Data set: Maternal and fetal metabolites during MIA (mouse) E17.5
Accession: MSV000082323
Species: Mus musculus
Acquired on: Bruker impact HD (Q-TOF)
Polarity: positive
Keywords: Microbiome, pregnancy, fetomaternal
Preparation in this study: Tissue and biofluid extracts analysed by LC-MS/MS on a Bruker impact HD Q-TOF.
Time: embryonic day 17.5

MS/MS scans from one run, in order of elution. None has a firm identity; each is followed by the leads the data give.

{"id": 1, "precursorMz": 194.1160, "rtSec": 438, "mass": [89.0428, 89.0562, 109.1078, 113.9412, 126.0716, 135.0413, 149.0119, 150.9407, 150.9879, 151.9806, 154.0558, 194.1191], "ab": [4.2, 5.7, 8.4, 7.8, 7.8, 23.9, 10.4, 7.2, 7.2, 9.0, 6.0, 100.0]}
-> Tentative composition C11H16NO2+. This scan alone may not settle the call.

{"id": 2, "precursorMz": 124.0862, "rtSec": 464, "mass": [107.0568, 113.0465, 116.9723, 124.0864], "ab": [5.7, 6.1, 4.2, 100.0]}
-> Tentative composition C6H10N3+. This scan alone may not settle the call.

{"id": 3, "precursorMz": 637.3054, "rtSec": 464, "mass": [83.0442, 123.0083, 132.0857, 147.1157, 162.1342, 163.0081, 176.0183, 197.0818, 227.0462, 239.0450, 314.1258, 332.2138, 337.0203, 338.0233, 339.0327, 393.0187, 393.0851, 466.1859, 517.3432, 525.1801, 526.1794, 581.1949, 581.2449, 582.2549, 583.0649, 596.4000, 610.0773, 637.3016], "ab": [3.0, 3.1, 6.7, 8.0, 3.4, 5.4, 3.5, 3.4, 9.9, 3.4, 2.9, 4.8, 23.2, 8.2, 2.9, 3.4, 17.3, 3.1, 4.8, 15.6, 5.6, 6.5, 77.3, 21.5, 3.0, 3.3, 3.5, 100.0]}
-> Tentative composition C23H46N6NaO13+.

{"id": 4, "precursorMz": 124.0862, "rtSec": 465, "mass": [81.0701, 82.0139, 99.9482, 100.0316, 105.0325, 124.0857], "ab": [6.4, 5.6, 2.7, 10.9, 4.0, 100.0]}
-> Tentative composition C6H10N3+.

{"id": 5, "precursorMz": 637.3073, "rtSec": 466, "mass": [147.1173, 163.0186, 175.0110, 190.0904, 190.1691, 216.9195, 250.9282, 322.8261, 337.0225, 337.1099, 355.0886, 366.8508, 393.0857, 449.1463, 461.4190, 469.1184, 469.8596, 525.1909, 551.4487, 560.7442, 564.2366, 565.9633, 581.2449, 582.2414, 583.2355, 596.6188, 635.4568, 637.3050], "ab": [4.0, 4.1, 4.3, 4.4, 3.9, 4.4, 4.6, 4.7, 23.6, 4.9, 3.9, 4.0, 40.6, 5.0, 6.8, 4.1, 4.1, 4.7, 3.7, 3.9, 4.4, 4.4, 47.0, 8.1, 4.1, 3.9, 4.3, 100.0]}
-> Losses from the precursor: C4H8 to 581.2449. No confident formula. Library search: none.

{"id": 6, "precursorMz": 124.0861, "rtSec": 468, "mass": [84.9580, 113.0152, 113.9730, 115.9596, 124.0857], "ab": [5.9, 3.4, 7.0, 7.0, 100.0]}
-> Ion formula C6H10N3+; adduct and structure open. This scan alone may not settle the call.

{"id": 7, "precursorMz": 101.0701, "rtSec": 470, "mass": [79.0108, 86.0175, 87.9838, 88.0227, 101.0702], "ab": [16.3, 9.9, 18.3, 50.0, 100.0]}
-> Tentative composition C4H9N2O+. This scan alone may not settle the call.

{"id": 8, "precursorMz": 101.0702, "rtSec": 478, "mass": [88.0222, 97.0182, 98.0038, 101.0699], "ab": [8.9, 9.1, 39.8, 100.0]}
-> Tentative composition C4H9N2O+. This scan alone may not settle the call.

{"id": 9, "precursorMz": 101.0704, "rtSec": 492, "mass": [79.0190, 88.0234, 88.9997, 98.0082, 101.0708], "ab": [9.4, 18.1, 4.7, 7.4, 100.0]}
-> Tentative composition C4H9N2O+. This scan alone may not settle the call.

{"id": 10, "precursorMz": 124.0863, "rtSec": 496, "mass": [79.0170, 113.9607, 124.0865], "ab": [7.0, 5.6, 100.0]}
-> Tentative composition C6H10N3+. This scan alone may not settle the call.

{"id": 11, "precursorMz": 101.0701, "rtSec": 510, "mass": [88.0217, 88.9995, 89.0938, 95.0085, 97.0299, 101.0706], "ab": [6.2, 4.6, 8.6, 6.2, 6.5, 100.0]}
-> Tentative composition C4H9N2O+. This scan alone may not settle the call.

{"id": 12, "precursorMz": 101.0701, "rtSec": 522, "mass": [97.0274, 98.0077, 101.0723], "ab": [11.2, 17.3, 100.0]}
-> Tentative composition C4H9N2O+. This scan alone may not settle the call.

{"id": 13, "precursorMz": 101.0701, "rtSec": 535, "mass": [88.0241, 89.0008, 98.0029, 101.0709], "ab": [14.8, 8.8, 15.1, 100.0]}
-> Tentative composition C4H9N2O+. This scan alone may not settle the call.

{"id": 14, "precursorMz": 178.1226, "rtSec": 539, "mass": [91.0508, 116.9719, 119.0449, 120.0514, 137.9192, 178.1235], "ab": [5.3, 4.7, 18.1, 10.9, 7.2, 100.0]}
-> Ion formula C11H16NO+; adduct and structure open.

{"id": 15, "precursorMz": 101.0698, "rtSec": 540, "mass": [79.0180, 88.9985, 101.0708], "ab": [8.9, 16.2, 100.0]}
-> Tentative composition C4H9N2O+.

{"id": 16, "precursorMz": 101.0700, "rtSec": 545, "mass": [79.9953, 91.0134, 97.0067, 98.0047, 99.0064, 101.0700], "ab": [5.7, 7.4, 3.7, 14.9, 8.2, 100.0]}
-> Tentative composition C4H9N2O+.

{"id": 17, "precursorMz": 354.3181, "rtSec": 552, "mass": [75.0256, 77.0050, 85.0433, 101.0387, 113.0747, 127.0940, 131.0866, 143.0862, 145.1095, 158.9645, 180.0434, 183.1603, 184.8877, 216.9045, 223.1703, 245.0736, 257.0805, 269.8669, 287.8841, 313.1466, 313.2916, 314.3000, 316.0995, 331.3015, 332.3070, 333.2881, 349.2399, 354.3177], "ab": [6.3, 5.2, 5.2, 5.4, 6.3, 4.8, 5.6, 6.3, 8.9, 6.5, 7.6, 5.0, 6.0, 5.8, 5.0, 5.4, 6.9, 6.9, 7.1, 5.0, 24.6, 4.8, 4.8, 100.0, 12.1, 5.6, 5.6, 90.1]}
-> No confident formula. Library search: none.

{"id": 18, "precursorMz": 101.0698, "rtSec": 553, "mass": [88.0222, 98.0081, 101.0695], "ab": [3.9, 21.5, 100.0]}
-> Tentative composition C4H9N2O+.

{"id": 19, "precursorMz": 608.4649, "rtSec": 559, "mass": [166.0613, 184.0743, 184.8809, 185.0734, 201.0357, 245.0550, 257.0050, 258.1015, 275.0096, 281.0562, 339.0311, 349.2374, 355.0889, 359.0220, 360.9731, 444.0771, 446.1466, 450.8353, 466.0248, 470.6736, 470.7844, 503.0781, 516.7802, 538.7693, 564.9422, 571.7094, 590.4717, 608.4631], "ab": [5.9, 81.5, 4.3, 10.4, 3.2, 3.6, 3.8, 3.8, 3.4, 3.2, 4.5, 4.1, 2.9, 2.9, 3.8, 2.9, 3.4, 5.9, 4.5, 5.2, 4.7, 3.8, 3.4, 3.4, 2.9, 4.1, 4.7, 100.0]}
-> Ion C32H67NO7P+, likely [M+H]+ of C32H66NO7P; structure open. Likely class: Glycerophospholipids. Confidence 0.93.
